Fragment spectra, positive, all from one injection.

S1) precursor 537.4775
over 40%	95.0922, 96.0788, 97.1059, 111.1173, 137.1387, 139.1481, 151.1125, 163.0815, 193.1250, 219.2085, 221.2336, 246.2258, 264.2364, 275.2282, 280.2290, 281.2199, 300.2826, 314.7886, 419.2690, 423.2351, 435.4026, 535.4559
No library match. No confident formula. Small ions: 139.1481 C10H19+, 111.1173 C8H15+. Retention time: 567 s.

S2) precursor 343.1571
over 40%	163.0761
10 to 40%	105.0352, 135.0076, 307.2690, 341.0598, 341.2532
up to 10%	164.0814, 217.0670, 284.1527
[M+H]+ of C20H22O5; a weak lead is Di(propylene glycol) dibenzoate, CC(COCC(C)OC(=O)c1ccccc1)OC(=O)c1ccccc1 or something close to it. This scan alone may not settle the call. Retention time: 581 s.
Structure candidates for C20H22O5 [M+H]+, most likely first: Di(propylene glycol) dibenzoate, CC(COCC(C)OC(=O)c1ccccc1)OC(=O)c1ccccc1 (44%); 2-(2-benzoyloxypropoxy)propyl benzoate, CC(COC(=O)c1ccccc1)OCC(C)OC(=O)c1ccccc1 (8%); 3-(3-benzoyloxypropoxy)propyl benzoate, O=C(OCCCOCCCOC(=O)c1ccccc1)c1ccccc1 (7%); 2-(1-benzoyloxypropan-2-yloxy)propyl benzoate, CC(COC(=O)c1ccccc1)OC(C)COC(=O)c1ccccc1 (6%); none of these (35%)
Peak formulas, by exact mass: m/z 105.0352 C7H5O+; m/z 163.0761 C10H11O2+

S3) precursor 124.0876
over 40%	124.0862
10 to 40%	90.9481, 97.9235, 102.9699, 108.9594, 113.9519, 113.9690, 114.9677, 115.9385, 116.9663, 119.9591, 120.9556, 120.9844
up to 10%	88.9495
Tentative composition C6H10N3+. This scan alone may not settle the call. Some main peaks are unassigned, so the spectrum may be mixed. Retention time: 599 s.

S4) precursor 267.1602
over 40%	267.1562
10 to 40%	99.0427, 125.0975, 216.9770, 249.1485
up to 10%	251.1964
Tentative composition C15H23O4+. Retention time: 587 s.
Structure candidates for C15H22O4 [M+H]+, most likely first: CC1=COC2OC3(C)CCC4C(C)CCC1C24OO3 (47%); none of these (53%)
Peak formulas, by exact mass: m/z 99.0427 C5H7O2+; m/z 125.0975 C8H13O+; m/z 249.1485 C15H21O3+; m/z 267.1562 C15H23O4+ precursor

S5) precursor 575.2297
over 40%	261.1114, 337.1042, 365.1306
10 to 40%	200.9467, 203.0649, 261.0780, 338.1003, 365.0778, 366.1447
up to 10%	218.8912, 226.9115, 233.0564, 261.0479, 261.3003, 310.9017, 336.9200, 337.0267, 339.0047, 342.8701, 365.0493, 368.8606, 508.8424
Tentative composition C31H36NaO9+. This scan alone may not settle the call. Retention time: 595 s.
Peak formulas, by exact mass: m/z 233.0564 C14H10NaO2+; m/z 261.0780 C14H13O5+

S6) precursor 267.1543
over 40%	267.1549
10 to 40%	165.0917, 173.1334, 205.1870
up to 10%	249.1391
C13H24NaO4+; most likely C13H24O4 as [M+Na]+. No structure assigned. This scan alone may not settle the call. Retention time: 589 s.
Structure candidates for C13H24O4 [M+Na]+, most likely first: Brassylic acid, O=C(O)CCCCCCCCCCCC(=O)O (33%); 7-Megastigmene-3,5,6,9-tetraol, CC(O)C=CC1(O)C(C)(C)CC(O)CC1(C)O (3%); none of these (64%)
Peak formulas, by exact mass: m/z 165.0917 C10H13O2+; m/z 173.1334 C13H17+; m/z 267.1549 C13H24NaO4+ precursor

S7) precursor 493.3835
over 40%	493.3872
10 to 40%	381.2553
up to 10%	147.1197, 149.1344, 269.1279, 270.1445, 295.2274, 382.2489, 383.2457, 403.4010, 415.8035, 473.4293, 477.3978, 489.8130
Tentative composition C28H54NaO5+. This scan alone may not settle the call. Retention time: 567 s.

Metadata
Sample origin: Homo sapiens
MS platform: maXis
Study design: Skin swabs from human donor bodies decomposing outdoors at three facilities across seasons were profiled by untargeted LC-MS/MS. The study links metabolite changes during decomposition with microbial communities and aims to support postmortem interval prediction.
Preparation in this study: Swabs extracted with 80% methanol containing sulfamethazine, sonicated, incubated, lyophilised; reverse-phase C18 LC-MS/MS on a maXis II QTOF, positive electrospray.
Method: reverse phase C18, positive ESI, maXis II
Extract: 80% methanol
Material: skin swab
Treatment: decomposition of donor body outdoors
Clinical group: deceased
Title: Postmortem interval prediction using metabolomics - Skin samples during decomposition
